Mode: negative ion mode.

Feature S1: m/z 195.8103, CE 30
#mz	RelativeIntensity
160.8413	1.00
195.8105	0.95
Likely inorganic or metal-containing ion. RT 1.5 min.

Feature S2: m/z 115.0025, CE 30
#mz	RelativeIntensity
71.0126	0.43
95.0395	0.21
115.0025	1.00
Tentatively Fumaric acid, O=C(O)C=CC(=O)O (C4H4O4, [M-H]-). A better scan would help confirm this. RT 1.2 min.
Annotated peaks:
  115.0025 precursor
  71.0126 C3H3O2-
Chance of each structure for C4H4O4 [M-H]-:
  Fumaric acid, O=C(O)C=CC(=O)O, p=62%
  not listed, p=38%

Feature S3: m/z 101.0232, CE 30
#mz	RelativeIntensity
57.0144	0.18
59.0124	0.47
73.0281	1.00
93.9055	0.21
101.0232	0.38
Ion formula probably C4H5O3-. A better scan would help confirm this. The spectrum may be mixed. RT 1.6 min.
Annotated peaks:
  101.0232 precursor
  73.0281 C3H5O2-
  59.0124 C2H3O2-

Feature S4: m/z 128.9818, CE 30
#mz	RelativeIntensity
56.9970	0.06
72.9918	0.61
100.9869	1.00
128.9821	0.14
Likely formula C4H2O5 ([M-H]-, ion C4HO5-). RT 1.4 min.
Annotated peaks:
  128.9821 precursor
  100.9869 C3HO4-
  72.9918 C2HO3-
  56.9970 C2HO2-

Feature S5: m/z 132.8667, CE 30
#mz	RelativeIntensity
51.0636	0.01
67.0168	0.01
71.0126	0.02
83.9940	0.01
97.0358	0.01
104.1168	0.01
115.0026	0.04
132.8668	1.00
Unassigned. RT 1.6 min.

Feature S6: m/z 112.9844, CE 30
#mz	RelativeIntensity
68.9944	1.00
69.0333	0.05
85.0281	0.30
[M-H]- of C2HF3O2, probably Trifluoroacetic acid, O=C(O)C(F)(F)F. Class: Carboxylic acids and derivatives. The spectrum may be mixed. RT 1.5 min.
Annotated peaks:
  68.9944 CF3-
Chance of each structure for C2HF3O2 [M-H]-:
  Trifluoroacetic acid, O=C(O)C(F)(F)F, p=81%
  not listed, p=19%

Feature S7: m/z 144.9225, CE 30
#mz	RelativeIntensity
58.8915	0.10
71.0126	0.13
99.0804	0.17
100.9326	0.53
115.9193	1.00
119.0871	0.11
Likely inorganic or metal-containing ion. RT 1.5 min.

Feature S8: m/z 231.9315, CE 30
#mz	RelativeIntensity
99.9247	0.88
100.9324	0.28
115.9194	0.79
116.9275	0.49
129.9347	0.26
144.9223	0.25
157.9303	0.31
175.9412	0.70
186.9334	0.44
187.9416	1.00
Likely inorganic or metal-containing ion. RT 1.5 min.

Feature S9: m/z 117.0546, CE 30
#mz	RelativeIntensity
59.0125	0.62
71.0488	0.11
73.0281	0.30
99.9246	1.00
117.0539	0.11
Ion formula C5H9O3-; adduct and structure open. The spectrum may be mixed. RT 1.6 min.
Annotated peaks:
  117.0539 precursor
  73.0281 C3H5O2-
  71.0488 C4H7O-
  59.0125 C2H3O2-

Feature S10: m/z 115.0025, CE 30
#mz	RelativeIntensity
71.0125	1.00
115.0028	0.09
Likely formula C4H4O4 ([M-H]-, ion C4H3O4-). A better scan would help confirm this. RT 1.6 min.
Annotated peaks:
  115.0028 precursor
  71.0125 C3H3O2-

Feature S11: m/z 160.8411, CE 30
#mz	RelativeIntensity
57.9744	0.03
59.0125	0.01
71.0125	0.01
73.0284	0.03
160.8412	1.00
Likely inorganic or metal-containing ion. A better scan would help confirm this. RT 1.2 min.

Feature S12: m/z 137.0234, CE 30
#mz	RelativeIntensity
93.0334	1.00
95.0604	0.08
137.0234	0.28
Likely formula C7H6O3 ([M-H]-, ion C7H5O3-). A better scan would help confirm this. RT 1.5 min.
Annotated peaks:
  137.0234 precursor
  93.0334 C6H5O-
Chance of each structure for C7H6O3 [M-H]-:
  Salicylic acid, O=C(O)c1ccccc1O, p=23%
  4-Hydroxybenzoic acid, O=C(O)c1ccc(O)cc1, p=12%
  O=C(O)C1=CC(=CO)C=C1, p=7%
  3-hydroxybenzoic acid, O=C(O)c1cccc(O)c1, p=7%
  not listed, p=51%

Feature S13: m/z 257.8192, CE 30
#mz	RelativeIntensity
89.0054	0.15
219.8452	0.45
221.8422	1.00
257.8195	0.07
Likely inorganic or metal-containing ion. RT 1.2 min.

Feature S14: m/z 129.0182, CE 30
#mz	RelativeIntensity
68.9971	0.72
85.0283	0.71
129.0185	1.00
Ion formula C5H5O4-; adduct and structure open. A better scan would help confirm this. RT 1.5 min.
Annotated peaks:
  129.0185 precursor
  85.0283 C4H5O2-
  68.9971 C3HO2-

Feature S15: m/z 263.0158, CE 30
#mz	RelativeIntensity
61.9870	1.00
Likely inorganic or metal-containing ion. A better scan would help confirm this. RT 1.2 min.

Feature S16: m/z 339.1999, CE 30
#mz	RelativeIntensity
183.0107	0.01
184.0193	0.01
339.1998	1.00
Likely formula C19H32O3S ([M-H]-, ion C19H31O3S-). RT 1.2 min.
Annotated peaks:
  339.1998 precursor
  183.0107 C8H7O3S-

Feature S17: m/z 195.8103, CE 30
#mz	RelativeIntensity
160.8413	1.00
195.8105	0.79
Likely inorganic or metal-containing ion. RT 1.2 min.

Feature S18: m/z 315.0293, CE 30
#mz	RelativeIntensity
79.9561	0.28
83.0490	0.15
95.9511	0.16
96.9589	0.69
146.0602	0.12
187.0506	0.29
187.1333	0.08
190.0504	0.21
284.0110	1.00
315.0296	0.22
Ion formula probably C11H11N2O7S-. RT 1.2 min.
Annotated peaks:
  315.0296 precursor
  190.0504 C10H8NO3-
  187.0506 C10H7N2O2-
  146.0602 C9H8NO-
  96.9589 HO4S-
  83.0490 C5H7O-

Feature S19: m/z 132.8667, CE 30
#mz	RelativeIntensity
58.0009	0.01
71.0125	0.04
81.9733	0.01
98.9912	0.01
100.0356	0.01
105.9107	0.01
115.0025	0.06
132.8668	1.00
No annotation. RT 1.5 min.

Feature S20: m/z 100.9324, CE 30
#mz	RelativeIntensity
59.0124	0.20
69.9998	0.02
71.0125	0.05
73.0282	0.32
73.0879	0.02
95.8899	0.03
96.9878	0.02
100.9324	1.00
Not annotated. The spectrum may be mixed. RT 1.4 min.

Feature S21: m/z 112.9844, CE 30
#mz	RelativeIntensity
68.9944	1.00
[M-H]- of C2HF3O2, probably Trifluoroacetic acid, O=C(O)C(F)(F)F. Class: Carboxylic acids and derivatives. A better scan would help confirm this. RT 1.4 min.
Annotated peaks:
  68.9944 CF3-
Chance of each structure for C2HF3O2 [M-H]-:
  Trifluoroacetic acid, O=C(O)C(F)(F)F, p=77%
  not listed, p=23%

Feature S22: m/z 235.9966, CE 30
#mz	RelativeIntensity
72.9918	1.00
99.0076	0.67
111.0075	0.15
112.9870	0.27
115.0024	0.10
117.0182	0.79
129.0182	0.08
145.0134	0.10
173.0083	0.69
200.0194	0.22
Ion formula probably C7H7ClNO6-. RT 1.4 min.
Annotated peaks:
  200.0194 C7H6NO6-
  173.0083 C6H5O6-
  145.0134 C5H5O5-
  129.0182 C5H5O4-
  117.0182 C4H5O4-
  115.0024 C4H3O4-
  112.9870 C4HO4-
  111.0075 C5H3O3-
  99.0076 C4H3O3-
  72.9918 C2HO3-

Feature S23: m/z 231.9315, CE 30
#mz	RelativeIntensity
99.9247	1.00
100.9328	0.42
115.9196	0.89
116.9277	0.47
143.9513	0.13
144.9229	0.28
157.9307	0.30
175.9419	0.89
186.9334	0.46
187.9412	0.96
Likely inorganic or metal-containing ion. RT 1.5 min.

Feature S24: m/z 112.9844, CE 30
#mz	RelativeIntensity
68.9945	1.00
[M-H]- of C2HF3O2, probably Trifluoroacetic acid, O=C(O)C(F)(F)F. RT 1.4 min.
Annotated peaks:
  68.9945 CF3-
Chance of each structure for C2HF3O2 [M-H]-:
  Trifluoroacetic acid, O=C(O)C(F)(F)F, p=77%
  not listed, p=23%

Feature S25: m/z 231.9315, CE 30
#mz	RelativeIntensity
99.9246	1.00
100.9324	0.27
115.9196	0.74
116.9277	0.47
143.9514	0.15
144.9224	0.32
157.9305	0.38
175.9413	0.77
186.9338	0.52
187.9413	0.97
Likely inorganic or metal-containing ion. RT 1.1 min.

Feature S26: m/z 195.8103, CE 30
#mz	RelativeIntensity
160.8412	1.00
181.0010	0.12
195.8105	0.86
Likely inorganic or metal-containing ion. RT 1.1 min.

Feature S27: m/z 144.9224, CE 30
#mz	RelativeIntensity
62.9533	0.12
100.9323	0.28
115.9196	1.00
Likely inorganic or metal-containing ion. A better scan would help confirm this. RT 1.1 min.

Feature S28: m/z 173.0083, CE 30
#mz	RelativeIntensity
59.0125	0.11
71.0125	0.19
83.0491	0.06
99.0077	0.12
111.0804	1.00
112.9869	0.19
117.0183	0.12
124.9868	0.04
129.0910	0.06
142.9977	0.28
Ion formula C6H5O6-; adduct and structure open. Class: Lactones. RT 1.5 min.
Annotated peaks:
  142.9977 C5H3O5-
  117.0183 C4H5O4-
  112.9869 C4HO4-
  99.0077 C4H3O3-
  71.0125 C3H3O2-
  59.0125 C2H3O2-

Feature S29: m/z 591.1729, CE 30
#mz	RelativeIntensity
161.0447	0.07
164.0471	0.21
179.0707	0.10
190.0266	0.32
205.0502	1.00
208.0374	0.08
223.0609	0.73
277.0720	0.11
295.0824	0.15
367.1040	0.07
[M-H]- of C28H32O14; probably Disinapoyl Hexoside, COc1cc(C=CC(=O)OC2OC(CO)C(O)C(O)C2OC(=O)C=Cc2cc(OC)c(O)c(OC)c2)cc(OC)c1O or a near isomer. Class: Cinnamic acids and derivatives. RT 1.4 min.
Annotated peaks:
  295.0824 C14H15O7-
  277.0720 C14H13O6-
  223.0609 C11H11O5-
  205.0502 C11H9O4-
  179.0707 C10H11O3-
  161.0447 C6H9O5-
Chance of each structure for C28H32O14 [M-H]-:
  Disinapoyl Hexoside, COc1cc(C=CC(=O)OC2OC(CO)C(O)C(O)C2OC(=O)C=Cc2cc(OC)c(O)c(OC)c2)cc(OC)c1O, p=26%
  not listed, p=74%

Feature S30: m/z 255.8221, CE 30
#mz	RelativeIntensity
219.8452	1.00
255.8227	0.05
Likely inorganic or metal-containing ion. A better scan would help confirm this. RT 1.2 min.

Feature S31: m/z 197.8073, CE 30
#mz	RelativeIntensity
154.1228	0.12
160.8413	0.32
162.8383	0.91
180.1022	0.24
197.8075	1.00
Likely inorganic or metal-containing ion. RT 1.3 min.

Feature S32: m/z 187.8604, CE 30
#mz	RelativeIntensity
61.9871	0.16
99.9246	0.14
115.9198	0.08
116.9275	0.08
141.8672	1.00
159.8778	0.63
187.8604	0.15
Likely inorganic or metal-containing ion. RT 1.2 min.

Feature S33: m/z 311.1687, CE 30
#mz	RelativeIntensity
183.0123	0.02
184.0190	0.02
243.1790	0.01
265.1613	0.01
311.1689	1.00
Ion formula probably C17H27O3S-. A better scan would help confirm this. RT 1.3 min.
Annotated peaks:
  311.1689 precursor
  265.1613 C16H25OS-
  183.0123 C8H7O3S-

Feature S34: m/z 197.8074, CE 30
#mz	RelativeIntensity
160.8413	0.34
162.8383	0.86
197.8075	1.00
Likely inorganic or metal-containing ion. A better scan would help confirm this. RT 1.5 min.

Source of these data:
Organism or sample type: Arabidopsis thaliana
MS platform: Thermo Q Exactive HF hybrid Orbitrap
Sample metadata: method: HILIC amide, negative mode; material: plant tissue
Data set: Arabidopsis Nit1 knockout metabolomics
Accession: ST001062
